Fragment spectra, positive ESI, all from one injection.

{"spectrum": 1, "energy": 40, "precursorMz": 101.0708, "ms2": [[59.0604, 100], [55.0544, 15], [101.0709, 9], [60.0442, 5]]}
C4H9N2O+; most likely C4H8N2O as [M+H]+. No structure assigned. Confidence 0.89. It comes off at 114 s.

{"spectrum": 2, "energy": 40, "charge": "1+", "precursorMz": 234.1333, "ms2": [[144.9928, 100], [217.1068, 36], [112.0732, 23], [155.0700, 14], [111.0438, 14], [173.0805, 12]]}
Peaks explained: 217.1068 C10H17O5+, 155.0700 C8H11O3+, 111.0438 C6H7O2+. Ion formula C10H20NO5+; adduct and structure open. The spectrum may be mixed. It comes off at 114 s.

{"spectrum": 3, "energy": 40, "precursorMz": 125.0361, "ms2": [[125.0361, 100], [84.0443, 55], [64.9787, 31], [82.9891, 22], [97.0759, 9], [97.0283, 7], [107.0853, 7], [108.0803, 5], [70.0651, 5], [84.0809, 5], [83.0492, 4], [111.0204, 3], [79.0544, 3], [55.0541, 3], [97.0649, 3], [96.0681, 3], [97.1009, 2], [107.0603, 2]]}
Neutral losses: C3H6 to 82.9891. Fragments with one fitting formula: 97.0283 C5H5O2+. The spectrum may be mixed. It comes off at 116 s.

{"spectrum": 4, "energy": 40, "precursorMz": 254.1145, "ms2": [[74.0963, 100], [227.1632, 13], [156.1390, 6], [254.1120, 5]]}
Candidate ion formulas, none certain: C9H21NO5P+ (score 0.26, explains 56%). Fragments with one fitting formula: 74.0963 C4H12N+. It comes off at 116 s.

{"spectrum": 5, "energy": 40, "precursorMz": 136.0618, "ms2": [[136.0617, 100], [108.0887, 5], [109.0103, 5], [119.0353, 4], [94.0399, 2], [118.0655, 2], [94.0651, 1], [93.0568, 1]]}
Ion formula C5H6N5+; adduct and structure open. This scan alone may not settle the call. The spectrum may be mixed. It comes off at 116 s.

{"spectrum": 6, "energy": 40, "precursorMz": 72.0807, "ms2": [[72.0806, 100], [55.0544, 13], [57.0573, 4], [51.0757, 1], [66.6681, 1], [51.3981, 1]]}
Ion formula C4H10N+; adduct and structure open. Confidence 1.00. It comes off at 117 s.

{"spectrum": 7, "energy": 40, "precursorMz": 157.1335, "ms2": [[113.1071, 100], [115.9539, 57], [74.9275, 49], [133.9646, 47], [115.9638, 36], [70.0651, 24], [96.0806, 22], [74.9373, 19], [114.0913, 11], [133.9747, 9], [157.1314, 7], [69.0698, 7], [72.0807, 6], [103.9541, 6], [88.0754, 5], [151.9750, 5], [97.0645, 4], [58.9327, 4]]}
Ion formula C8H17N2O+; adduct and structure open. Much of the strong signal is not assigned to this ion. The spectrum may be mixed. It comes off at 117 s.

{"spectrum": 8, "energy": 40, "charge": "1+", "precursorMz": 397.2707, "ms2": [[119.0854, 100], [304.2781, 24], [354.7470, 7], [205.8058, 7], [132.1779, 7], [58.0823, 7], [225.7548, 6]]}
Tentative composition C21H42KO4+. This ion alone may not settle the call. Confidence 0.69. It comes off at 119 s.

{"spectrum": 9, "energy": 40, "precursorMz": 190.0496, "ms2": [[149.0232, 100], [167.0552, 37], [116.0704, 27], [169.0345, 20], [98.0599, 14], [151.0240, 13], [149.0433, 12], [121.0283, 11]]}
Ion formula C10H8NO3+; adduct and structure open. This scan alone may not settle the call. The spectrum may be mixed. It comes off at 120 s.

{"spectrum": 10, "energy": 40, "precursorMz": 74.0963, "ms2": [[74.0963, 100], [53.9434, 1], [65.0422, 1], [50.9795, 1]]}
Ion formula C4H12N+; adduct and structure open. It comes off at 122 s.

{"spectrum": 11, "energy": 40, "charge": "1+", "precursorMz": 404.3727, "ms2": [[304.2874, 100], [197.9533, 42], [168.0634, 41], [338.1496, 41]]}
Tentative composition C23H50NO4+. This scan alone may not settle the call. Much of the strong signal is not assigned to this ion. It comes off at 122 s.

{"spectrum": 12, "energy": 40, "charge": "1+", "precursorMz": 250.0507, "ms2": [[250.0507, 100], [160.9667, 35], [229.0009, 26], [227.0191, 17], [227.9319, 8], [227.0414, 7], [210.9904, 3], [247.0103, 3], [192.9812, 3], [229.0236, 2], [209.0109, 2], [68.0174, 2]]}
Tentative composition C7H17KNO4S+. This ion alone may not settle the call. It comes off at 122 s.

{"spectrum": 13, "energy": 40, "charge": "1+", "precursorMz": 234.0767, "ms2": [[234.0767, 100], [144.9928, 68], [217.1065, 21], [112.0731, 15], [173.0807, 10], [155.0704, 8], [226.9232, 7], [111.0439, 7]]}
C7H17NNaO4S+; most likely C7H17NO4S as [M+Na]+. No structure assigned. Confidence 0.76. It comes off at 123 s.
Structure candidates for C7H17NO4S [M+Na]+, most likely first: C[N+](C)(CCO)CCCS(=O)(=O)[O-]: 0.35; something else: 0.65

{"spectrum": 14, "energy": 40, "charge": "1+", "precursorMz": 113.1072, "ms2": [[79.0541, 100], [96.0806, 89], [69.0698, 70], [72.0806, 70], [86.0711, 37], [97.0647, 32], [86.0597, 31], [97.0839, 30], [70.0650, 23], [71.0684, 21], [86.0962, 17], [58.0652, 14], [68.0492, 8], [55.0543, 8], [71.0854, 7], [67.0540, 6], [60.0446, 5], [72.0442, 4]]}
Fragment formulas: 96.0806 C6H10N+, 86.0962 C5H12N+, 72.0806 C4H10N+, 70.0650 C4H8N+, 69.0698 C5H9+, 58.0652 C3H8N+. Ion formula C6H13N2+; adduct and structure open. Confidence 1.00. It comes off at 123 s.

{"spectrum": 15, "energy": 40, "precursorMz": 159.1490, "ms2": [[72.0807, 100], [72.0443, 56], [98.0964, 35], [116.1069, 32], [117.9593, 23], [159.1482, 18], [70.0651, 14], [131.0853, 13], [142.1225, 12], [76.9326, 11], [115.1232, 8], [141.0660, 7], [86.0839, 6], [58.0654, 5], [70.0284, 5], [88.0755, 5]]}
C8H19N2O+; most likely C8H18N2O as [M+H]+. No structure assigned. Confidence 0.86. The spectrum may be mixed. It comes off at 123 s.

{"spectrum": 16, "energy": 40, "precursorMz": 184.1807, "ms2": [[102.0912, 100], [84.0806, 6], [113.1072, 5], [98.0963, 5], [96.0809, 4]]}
Ion formula C10H22N3+; adduct and structure open. This ion alone may not settle the call. Much of the strong signal is not assigned to this ion. The spectrum may be mixed. It comes off at 124 s.

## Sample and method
Mass spectrometer: Thermo Q Exactive HF-X Orbitrap
Run type: pooled QC
Method: data-dependent MS/MS, positive mode
Sample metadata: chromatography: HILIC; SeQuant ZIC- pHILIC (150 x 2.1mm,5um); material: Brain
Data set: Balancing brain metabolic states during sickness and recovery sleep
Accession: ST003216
